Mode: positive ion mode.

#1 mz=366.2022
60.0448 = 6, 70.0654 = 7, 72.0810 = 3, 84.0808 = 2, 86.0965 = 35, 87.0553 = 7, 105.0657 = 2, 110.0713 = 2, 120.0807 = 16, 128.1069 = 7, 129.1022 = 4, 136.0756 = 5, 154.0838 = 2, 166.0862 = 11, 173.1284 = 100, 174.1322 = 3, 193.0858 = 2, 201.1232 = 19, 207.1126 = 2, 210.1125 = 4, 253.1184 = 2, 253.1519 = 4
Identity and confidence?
[M+H]+ of C18H27N3O5; a weak lead is Ser-Leu-Phe, CC(C)CC(NC(=O)C(N)CO)C(=O)NC(Cc1ccccc1)C(=O)O or something close to it. Likely class: Polypeptides. Elutes at 125 s.
Candidates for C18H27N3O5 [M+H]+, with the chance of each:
- Ser-Leu-Phe, CC(C)CC(NC(=O)C(N)CO)C(=O)NC(Cc1ccccc1)C(=O)O: 0.26
- Ser-Ile-Phe, CCC(C)C(NC(=O)C(N)CO)C(=O)NC(Cc1ccccc1)C(=O)O: 0.07
- something else: 0.67
Fragment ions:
- 60.0448 = C2H6NO+
- 70.0654 = C4H8N+
- 86.0965 = C5H12N+
- 87.0553 = C3H7N2O+
- 120.0807 = C8H10N+
- 128.1069 = C7H14NO+
- 129.1022 = C6H13N2O+
- 136.0756 = C8H10NO+
- 166.0862 = C9H12NO2+
- 173.1284 = C8H17N2O2+
- 201.1232 = C9H17N2O3+

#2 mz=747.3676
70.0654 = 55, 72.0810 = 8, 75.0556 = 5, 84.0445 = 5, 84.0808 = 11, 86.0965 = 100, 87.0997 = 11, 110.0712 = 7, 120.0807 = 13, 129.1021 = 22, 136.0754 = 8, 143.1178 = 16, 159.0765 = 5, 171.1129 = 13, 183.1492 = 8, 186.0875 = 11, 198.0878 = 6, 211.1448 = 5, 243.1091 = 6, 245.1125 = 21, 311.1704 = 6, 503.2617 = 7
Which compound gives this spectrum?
Fragments with one fitting formula: 171.1129 C8H15N2O2+, 159.0765 C6H11N2O3+, 143.1178 C7H15N2O+, 136.0754 C8H10NO+, 129.1021 C6H13N2O+, 120.0807 C8H10N+, 110.0712 C5H8N3+, 86.0965 C5H12N+, 84.0808 C5H10N+, 84.0445 C4H6NO+, 75.0556 C2H7N2O+, 72.0810 C4H10N+, 70.0654 C4H8N+. No confident formula. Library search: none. Elutes at 124 s.

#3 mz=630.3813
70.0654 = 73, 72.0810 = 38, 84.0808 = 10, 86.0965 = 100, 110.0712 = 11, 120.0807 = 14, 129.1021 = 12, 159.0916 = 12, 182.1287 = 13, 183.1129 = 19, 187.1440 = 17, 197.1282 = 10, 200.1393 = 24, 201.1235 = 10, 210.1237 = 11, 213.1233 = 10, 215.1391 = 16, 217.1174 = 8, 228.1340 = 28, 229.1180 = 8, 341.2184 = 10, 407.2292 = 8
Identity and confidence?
Best ion formula, uncertain: C28H52N7O9+. The call may need more than this one scan. Elutes at 123 s.
Fragment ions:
- 70.0654 = C4H8N+
- 72.0810 = C4H10N+
- 84.0808 = C5H10N+
- 86.0965 = C5H12N+
- 110.0712 = C5H8N3+
- 120.0807 = C8H10N+
- 129.1021 = C6H13N2O+
- 159.0916 = C10H11N2+
- 182.1287 = C9H16N3O+
- 183.1129 = C9H15N2O2+
- 187.1440 = C9H19N2O2+
- 197.1282 = C10H17N2O2+
- 200.1393 = C9H18N3O2+
- 201.1235 = C9H17N2O3+
- 210.1237 = C10H16N3O2+
- 213.1233 = C10H17N2O3+
- 215.1391 = C10H19N2O3+
- 217.1174 = C9H17N2O4+
- 228.1340 = C10H18N3O3+
- 229.1180 = C10H17N2O4+

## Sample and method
Source given for the study: environmental samples
Mass spectrometer: Q Exactive
Preparation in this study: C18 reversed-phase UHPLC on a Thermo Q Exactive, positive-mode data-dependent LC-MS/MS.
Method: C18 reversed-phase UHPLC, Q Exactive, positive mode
Data set: EMP 500 Metabolomics
MassIVE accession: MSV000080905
